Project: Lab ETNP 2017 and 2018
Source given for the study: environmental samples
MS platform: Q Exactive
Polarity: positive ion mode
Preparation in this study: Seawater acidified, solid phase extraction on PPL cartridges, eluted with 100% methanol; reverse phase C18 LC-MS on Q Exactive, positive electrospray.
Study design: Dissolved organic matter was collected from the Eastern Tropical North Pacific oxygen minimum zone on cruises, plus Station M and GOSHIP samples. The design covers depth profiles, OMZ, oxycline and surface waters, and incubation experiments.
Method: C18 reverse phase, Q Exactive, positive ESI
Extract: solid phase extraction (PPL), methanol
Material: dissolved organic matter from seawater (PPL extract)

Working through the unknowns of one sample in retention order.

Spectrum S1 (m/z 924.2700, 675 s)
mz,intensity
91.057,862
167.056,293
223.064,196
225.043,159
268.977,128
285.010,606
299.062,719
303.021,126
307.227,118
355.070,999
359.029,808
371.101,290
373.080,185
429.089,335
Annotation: Reads as siloxane background ion. (p = 0.95)

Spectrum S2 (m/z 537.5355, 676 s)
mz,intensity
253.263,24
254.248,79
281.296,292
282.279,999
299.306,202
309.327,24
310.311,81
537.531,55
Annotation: Tentatively N-[2-(hexadecanoylamino)ethyl]hexadecanamide, CCCCCCCCCCCCCCCC(=O)NCCNC(=O)CCCCCCCCCCCCCCC or a related isomer (C34H68N2O2, [M+H]+). Class: Fatty Acyls. (p = 0.57).
Possible structures for C34H68N2O2 [M+H]+ (probability): N-[2-(hexadecanoylamino)ethyl]hexadecanamide, CCCCCCCCCCCCCCCC(=O)NCCNC(=O)CCCCCCCCCCCCCCC 57% | CCCCCCCCCCCCCCCCCC(=O)NCCNC(=O)CCCCCCCCCCCCC (in silico) 4% | not listed 39%
Assigned peaks: 254.248 C16H32NO+ | 281.296 C18H37N2+ | 282.279 C18H36NO+ | 299.306 C18H39N2O+ | 310.311 C20H40NO+ | 537.531 C34H69N2O2+ precursor

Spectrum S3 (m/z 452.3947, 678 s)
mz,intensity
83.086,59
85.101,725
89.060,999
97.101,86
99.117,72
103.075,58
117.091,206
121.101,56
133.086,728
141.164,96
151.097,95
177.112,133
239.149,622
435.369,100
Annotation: Tentatively CCCCCCCCCCCCCCOCCOCCOCCOCCOCCO or a related isomer (C24H50O6, [M+NH4]+). Class: Organooxygen compounds. (p = 0.68).
Possible structures for C24H50O6 [M+NH4]+ (probability): CCCCCCCCCCCCCCOCCOCCOCCOCCOCCO 68% | not listed 32%
Assigned peaks: 83.086 C6H11+ | 85.101 C6H13+ | 97.101 C7H13+ | 99.117 C7H15+ | 103.075 C5H11O2+ | 117.091 C6H13O2+ | 121.101 C9H13+ | 141.164 C10H21+ | 151.097 C6H15O4+ | 239.149 C10H23O6+ | 435.369 C24H51O6+

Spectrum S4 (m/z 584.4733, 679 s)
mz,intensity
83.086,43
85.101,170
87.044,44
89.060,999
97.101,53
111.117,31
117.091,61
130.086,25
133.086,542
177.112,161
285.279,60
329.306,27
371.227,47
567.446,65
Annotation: Tentatively CCCCCCCCCCCCCCOCCOCCOCCOCCOCCOCCOCCOCCO or a related isomer (C30H62O9, [M+NH4]+). Class: Organooxygen compounds. (p = 0.65).
Possible structures for C30H62O9 [M+NH4]+ (probability): CCCCCCCCCCCCCCOCCOCCOCCOCCOCCOCCOCCOCCO 65% | not listed 35%
Assigned peaks: 83.086 C6H11+ | 85.101 C6H13+ | 87.044 C4H7O2+ | 89.060 C4H9O2+ | 97.101 C7H13+ | 117.091 C6H13O2+ | 133.086 C6H13O3+ | 177.112 C8H17O4+ | 285.279 C18H37O2+ | 371.227 C16H35O9+ | 567.446 C30H63O9+

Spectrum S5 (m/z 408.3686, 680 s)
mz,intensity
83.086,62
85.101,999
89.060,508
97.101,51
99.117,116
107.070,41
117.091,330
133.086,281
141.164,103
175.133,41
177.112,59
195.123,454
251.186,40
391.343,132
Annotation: Tentatively 2-[2-[2-(2-tetradecoxyethoxy)ethoxy]ethoxy]ethanol, CCCCCCCCCCCCCCOCCOCCOCCOCCO or a related isomer (C22H46O5, [M+NH4]+). Class: Organooxygen compounds. (p = 0.51).
Possible structures for C22H46O5 [M+NH4]+ (probability): CCCCCCCCCCOCC(C)OCC(C)OCC(C)OCC(C)O 25% | 2-[2-[2-(2-tetradecoxyethoxy)ethoxy]ethoxy]ethanol, CCCCCCCCCCCCCCOCCOCCOCCOCCO 14% | 1-[2-[2-[2-(2-butoxyethoxy)ethoxy]ethoxy]ethoxy]decane, CCCCCCCCCCOCCOCCOCCOCCOCCCC 10% | not listed 51%
Assigned peaks: 83.086 C6H11+ | 85.101 C6H13+ | 97.101 C7H13+ | 99.117 C7H15+ | 107.070 C4H11O3+ | 117.091 C6H13O2+ | 141.164 C10H21+ | 175.133 C9H19O3+ | 195.123 C8H19O5+ | 251.186 C12H27O5+ | 391.343 C22H47O5+

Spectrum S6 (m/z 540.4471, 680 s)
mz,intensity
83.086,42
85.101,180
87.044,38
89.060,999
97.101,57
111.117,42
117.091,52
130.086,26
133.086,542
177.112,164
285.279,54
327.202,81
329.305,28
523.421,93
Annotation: Tentatively CCCCCCCCCCCCCCOCCOCCOCCOCCOCCOCCOCCO or a related isomer (C28H58O8, [M+NH4]+). (p = 0.53).
Possible structures for C28H58O8 [M+NH4]+ (probability): CCCCCCCCCCCCCCOCCOCCOCCOCCOCCOCCOCCO 53% | not listed 47%
Assigned peaks: 83.086 C6H11+ | 85.101 C6H13+ | 97.101 C7H13+ | 111.117 C8H15+ | 117.091 C6H13O2+ | 285.279 C18H37O2+ | 327.202 C14H31O8+ | 523.421 C28H59O8+

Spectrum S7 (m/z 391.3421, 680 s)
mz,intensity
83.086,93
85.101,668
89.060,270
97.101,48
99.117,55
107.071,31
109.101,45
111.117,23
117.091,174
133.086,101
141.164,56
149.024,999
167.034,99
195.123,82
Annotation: Ion C22H47O5+, likely [M+H]+ of C22H46O5; structure open. (p = 0.97).
Possible structures for C22H46O5 [M+H]+ (probability): 2-[2-[2-(2-tetradecoxyethoxy)ethoxy]ethoxy]ethanol, CCCCCCCCCCCCCCOCCOCCOCCOCCO 9% | CCCCCCCCCCOCC(C)OCC(C)OCC(C)OCC(C)O 4% | not listed 87%
Assigned peaks: 83.086 C6H11+ | 85.101 C6H13+ | 97.101 C7H13+ | 99.117 C7H15+ | 109.101 C8H13+ | 117.091 C6H13O2+ | 141.164 C10H21+ | 195.123 C8H19O5+

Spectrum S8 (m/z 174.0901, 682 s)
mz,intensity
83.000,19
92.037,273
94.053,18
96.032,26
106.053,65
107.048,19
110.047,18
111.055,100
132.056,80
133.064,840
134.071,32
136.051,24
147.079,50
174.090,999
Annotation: Small ions: 132.056 C7H6N3+.

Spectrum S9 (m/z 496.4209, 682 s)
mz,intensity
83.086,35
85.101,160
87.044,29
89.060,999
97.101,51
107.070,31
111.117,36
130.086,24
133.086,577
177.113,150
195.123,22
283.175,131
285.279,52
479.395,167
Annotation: Tentatively 3,6,9,12,15,18-Hexaoxadotriacontan-1-ol, CCCCCCCCCCCCCCOCCOCCOCCOCCOCCOCCO or a related isomer (C26H54O7, [M+NH4]+). Class: Organooxygen compounds. (p = 0.59).
Possible structures for C26H54O7 [M+NH4]+ (probability): 3,6,9,12,15,18-Hexaoxadotriacontan-1-ol, CCCCCCCCCCCCCCOCCOCCOCCOCCOCCOCCO 59% | not listed 41%
Assigned peaks: 85.101 C6H13+ | 97.101 C7H13+ | 283.175 C12H27O7+ | 479.395 C26H55O7+

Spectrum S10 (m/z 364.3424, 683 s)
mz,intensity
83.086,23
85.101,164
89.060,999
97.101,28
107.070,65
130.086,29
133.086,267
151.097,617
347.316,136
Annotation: Tentatively 2-[2-(2-tetradecoxyethoxy)ethoxy]ethanol, CCCCCCCCCCCCCCOCCOCCOCCO or a related isomer (C20H42O4, [M+NH4]+). Class: Organooxygen compounds. (p = 0.61).
Possible structures for C20H42O4 [M+NH4]+ (probability): 2-[2-(2-tetradecoxyethoxy)ethoxy]ethanol, CCCCCCCCCCCCCCOCCOCCOCCO 61% | not listed 39%
Assigned peaks: 85.101 C6H13+ | 107.070 C4H11O3+ | 151.097 C6H15O4+ | 347.316 C20H43O4+

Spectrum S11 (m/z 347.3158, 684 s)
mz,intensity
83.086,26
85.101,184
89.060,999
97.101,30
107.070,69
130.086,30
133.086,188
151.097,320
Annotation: [M+H]+ of C20H42O4; probably 2-[2-(2-tetradecoxyethoxy)ethoxy]ethanol, CCCCCCCCCCCCCCOCCOCCOCCO or a near isomer. Class: Organooxygen compounds. (p = 0.72).
Possible structures for C20H42O4 [M+H]+ (probability): 2-[2-(2-tetradecoxyethoxy)ethoxy]ethanol, CCCCCCCCCCCCCCOCCOCCOCCO 72% | not listed 28%
Assigned peaks: 85.101 C6H13+ | 107.070 C4H11O3+ | 151.097 C6H15O4+

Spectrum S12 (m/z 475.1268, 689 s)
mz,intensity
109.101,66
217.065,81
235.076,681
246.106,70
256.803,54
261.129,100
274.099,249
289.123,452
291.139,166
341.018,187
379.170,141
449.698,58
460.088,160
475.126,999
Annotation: Small ions: 109.101 C8H13+.

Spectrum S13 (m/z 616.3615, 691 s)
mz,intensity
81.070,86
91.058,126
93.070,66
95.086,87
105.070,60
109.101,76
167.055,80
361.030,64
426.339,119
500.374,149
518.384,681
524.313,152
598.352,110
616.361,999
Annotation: Mass differences fit H2O to 598.352, H3PO4 to 518.384. Small ions: 109.101 C8H13+, 105.070 C8H9+, 95.086 C7H11+, 93.070 C7H9+, 81.070 C6H9+.

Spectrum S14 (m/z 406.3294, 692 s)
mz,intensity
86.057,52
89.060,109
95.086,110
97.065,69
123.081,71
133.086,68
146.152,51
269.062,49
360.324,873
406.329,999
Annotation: Ion formula probably C23H45NNaO3+. (p = 0.65).
Possible structures for C23H45NO3 [M+Na]+ (probability): 11-(dodecanoylamino)undecanoic acid, CCCCCCCCCCCC(=O)NCCCCCCCCCCC(=O)O 11% | methyl 4-(octadecylamino)-4-oxobutanoate, CCCCCCCCCCCCCCCCCCNC(=O)CCC(=O)OC 7% | not listed 82%
Assigned peaks: 95.086 C7H11+ | 97.065 C6H9O+ | 123.081 C8H11O+ | 360.324 C22H43NNaO+ | 406.329 C23H45NNaO3+ precursor

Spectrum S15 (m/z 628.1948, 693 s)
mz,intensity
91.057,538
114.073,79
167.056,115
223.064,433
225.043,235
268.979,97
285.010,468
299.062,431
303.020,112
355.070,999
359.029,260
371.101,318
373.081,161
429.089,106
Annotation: Reads as siloxane background ion. (p = 0.95)

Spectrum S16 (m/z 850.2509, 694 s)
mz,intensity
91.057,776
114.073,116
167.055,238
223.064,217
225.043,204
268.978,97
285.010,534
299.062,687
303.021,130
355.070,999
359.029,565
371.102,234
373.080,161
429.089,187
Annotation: Reads as siloxane background ion. (p = 0.95)

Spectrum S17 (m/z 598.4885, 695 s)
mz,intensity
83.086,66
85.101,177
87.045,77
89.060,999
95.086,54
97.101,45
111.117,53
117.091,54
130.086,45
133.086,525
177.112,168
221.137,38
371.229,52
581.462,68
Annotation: Tentatively CCCCCCCCCCCCCCCOCCOCCOCCOCCOCCOCCOCCOCCO or a related isomer (C31H64O9, [M+NH4]+). Class: Organooxygen compounds. (p = 0.67).
Possible structures for C31H64O9 [M+NH4]+ (probability): CCCCCCCCCCCCCCCOCCOCCOCCOCCOCCOCCOCCOCCO 67% | not listed 33%
Assigned peaks: 83.086 C6H11+ | 85.101 C6H13+ | 87.045 C4H7O2+ | 95.086 C7H11+ | 97.101 C7H13+ | 111.117 C8H15+ | 117.091 C6H13O2+ | 581.462 C31H65O9+

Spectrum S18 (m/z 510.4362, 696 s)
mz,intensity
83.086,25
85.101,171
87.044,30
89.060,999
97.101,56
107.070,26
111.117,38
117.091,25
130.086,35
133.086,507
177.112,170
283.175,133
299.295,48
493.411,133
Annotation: Tentatively CCCCCCCCCCCCCCCOCCOCCOCCOCCOCCOCCO or a related isomer (C27H56O7, [M+NH4]+). Class: Organooxygen compounds. (p = 0.51).
Possible structures for C27H56O7 [M+NH4]+ (probability): CCCCCCCCCCCCCCCOCCOCCOCCOCCOCCOCCO 51% | not listed 49%
Assigned peaks: 85.101 C6H13+ | 97.101 C7H13+ | 283.175 C12H27O7+ | 493.411 C27H57O7+

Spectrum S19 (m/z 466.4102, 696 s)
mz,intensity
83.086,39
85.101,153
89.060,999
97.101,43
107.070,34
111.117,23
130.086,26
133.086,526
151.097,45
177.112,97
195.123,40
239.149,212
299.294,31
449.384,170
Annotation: Tentatively CCCCCCCCCCCCCCCOCCOCCOCCOCCOCCO or a related isomer (C25H52O6, [M+NH4]+). (p = 0.54).
Possible structures for C25H52O6 [M+NH4]+ (probability): CCCCCCCCCCCCCCCOCCOCCOCCOCCOCCO 54% | not listed 46%
Assigned peaks: 85.101 C6H13+ | 97.101 C7H13+ | 151.097 C6H15O4+ | 195.123 C8H19O5+ | 239.149 C10H23O6+ | 449.384 C25H53O6+

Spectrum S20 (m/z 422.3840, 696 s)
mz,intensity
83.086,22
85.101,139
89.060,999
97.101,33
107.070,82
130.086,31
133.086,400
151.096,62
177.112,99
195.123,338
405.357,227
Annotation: Tentatively 2-[2-[2-(2-pentadecoxyethoxy)ethoxy]ethoxy]ethanol, CCCCCCCCCCCCCCCOCCOCCOCCOCCO or a related isomer (C23H48O5, [M+NH4]+). Class: Organooxygen compounds. (p = 0.52).
Possible structures for C23H48O5 [M+NH4]+ (probability): 2-[2-[2-(2-pentadecoxyethoxy)ethoxy]ethoxy]ethanol, CCCCCCCCCCCCCCCOCCOCCOCCOCCO 52% | not listed 48%
Assigned peaks: 85.101 C6H13+ | 107.070 C4H11O3+ | 151.096 C6H15O4+ | 195.123 C8H19O5+ | 405.357 C23H49O5+

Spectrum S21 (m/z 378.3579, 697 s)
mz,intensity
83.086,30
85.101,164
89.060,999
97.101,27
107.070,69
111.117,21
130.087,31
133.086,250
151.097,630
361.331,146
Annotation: Tentatively 2-[2-(2-pentadecoxyethoxy)ethoxy]ethanol, CCCCCCCCCCCCCCCOCCOCCOCCO or a related isomer (C21H44O4, [M+NH4]+). (p = 0.66).
Possible structures for C21H44O4 [M+NH4]+ (probability): 2-[2-(2-pentadecoxyethoxy)ethoxy]ethanol, CCCCCCCCCCCCCCCOCCOCCOCCO 66% | not listed 34%
Assigned peaks: 85.101 C6H13+ | 107.070 C4H11O3+ | 151.097 C6H15O4+ | 361.331 C21H45O4+

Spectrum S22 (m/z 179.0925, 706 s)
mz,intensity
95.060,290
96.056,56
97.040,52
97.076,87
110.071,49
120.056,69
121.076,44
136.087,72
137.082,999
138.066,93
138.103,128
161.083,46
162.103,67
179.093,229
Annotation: Ion C8H11N4O+, likely [M+H]+ of C8H10N4O; structure open. (p = 0.82).
Assigned peaks: 95.060 C5H7N2+ | 96.056 C4H6N3+ | 97.040 C4H5N2O+ | 97.076 C5H9N2+ | 110.071 C5H8N3+ | 120.056 C6H6N3+ | 121.076 C7H9N2+ | 136.087 C7H10N3+ | 137.082 C6H9N4+ | 138.066 C6H8N3O+ | 161.083 C8H9N4+ | 179.093 C8H11N4O+ precursor

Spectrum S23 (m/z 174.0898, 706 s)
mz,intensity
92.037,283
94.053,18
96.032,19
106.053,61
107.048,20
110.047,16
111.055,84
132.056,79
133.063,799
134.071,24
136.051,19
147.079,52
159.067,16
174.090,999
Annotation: Small ions: 132.056 C7H6N3+.

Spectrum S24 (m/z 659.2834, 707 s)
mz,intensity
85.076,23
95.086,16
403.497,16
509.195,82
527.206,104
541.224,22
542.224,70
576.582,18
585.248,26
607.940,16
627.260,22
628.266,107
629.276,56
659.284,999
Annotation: Ion formula probably C37H40N4NaO6+. Class: Tetrapyrroles and derivatives. (p = 0.72).
Possible structures for C37H40N4O6 [M+Na]+ (probability): C=CC1=C(C)C2=CC3=NC(=C(CC(=O)OC)C4=NC(=CC5=NC(=CC1=N2)C(C)=C5CC)C(C)=C4C(=O)OC)C(CCC(=O)OC)C3C 19% | C=Cc1c2[nH]c(c1C)C=C1NC(=C3c4[nH]c(c(C)c4C(=O)C3C(=O)OC)C=c3[nH]c(c(C=O)c3CC)=C2)C(CCC(=O)OCC)C1C 19% | not listed 62%
Assigned peaks: 85.076 C4H9N2+ | 95.086 C7H11+ | 527.206 C31H28N4NaO3+ | 541.224 C34H29N4O3+ | 627.260 C36H36N4NaO5+ | 628.266 C36H37N4NaO5+• | 659.284 C37H40N4NaO6+ precursor

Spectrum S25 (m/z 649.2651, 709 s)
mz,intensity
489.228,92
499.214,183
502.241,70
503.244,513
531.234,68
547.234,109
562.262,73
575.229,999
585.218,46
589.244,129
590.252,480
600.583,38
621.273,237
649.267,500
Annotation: Mass differences fit C2H4O2 to 589.244. Formula candidates: C32H40F3N4O5S+, score 0.11.

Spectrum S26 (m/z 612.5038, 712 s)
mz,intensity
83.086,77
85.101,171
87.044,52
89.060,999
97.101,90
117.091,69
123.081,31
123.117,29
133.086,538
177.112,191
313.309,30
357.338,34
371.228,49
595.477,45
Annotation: Tentatively CCCCCCCCCCCCCCCCOCCOCCOCCOCCOCCOCCOCCOCCO or a related isomer (C32H66O9, [M+NH4]+). Class: Organooxygen compounds. (p = 0.54).
Possible structures for C32H66O9 [M+NH4]+ (probability): CCCCCCCCCCCCCCCCOCCOCCOCCOCCOCCOCCOCCOCCO 54% | not listed 46%
Assigned peaks: 83.086 C6H11+ | 85.101 C6H13+ | 87.044 C4H7O2+ | 97.101 C7H13+ | 117.091 C6H13O2+ | 371.228 C16H35O9+ | 595.477 C32H67O9+

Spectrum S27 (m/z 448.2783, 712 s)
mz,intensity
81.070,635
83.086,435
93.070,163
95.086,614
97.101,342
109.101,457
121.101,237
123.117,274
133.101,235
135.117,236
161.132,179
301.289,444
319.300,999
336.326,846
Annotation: Small ions: 161.132 C12H17+, 135.117 C10H15+, 133.101 C10H13+, 123.117 C9H15+, 121.101 C9H13+, 109.101 C8H13+, 97.101 C7H13+, 95.086 C7H11+, 93.070 C7H9+, 83.086 C6H11+, 81.070 C6H9+.

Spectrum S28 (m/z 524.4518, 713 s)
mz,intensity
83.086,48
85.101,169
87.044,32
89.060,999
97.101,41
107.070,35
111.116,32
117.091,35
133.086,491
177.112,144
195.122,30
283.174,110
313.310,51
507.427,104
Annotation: Tentatively CCCCCCCCCCCCCCCCOCCOCCOCCOCCOCCOCCO or a related isomer (C28H58O7, [M+NH4]+). Class: Organooxygen compounds. (p = 0.57).
Possible structures for C28H58O7 [M+NH4]+ (probability): CCCCCCCCCCCCCCCCOCCOCCOCCOCCOCCOCCO 57% | not listed 43%
Assigned peaks: 83.086 C6H11+ | 85.101 C6H13+ | 97.101 C7H13+ | 283.174 C12H27O7+

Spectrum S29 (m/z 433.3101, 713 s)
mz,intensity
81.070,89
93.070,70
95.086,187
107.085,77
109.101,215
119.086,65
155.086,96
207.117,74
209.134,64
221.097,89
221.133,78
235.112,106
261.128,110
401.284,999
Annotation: Ion formula probably C30H41O2+. (p = 0.82).
Assigned peaks: 81.070 C6H9+ | 93.070 C7H9+ | 95.086 C7H11+ | 107.085 C8H11+ | 109.101 C8H13+ | 119.086 C9H11+ | 155.086 C12H11+ | 207.117 C16H15+ | 221.097 C16H13O+ | 221.133 C17H17+ | 235.112 C17H15O+ | 261.128 C19H17O+ | 401.284 C29H37O+
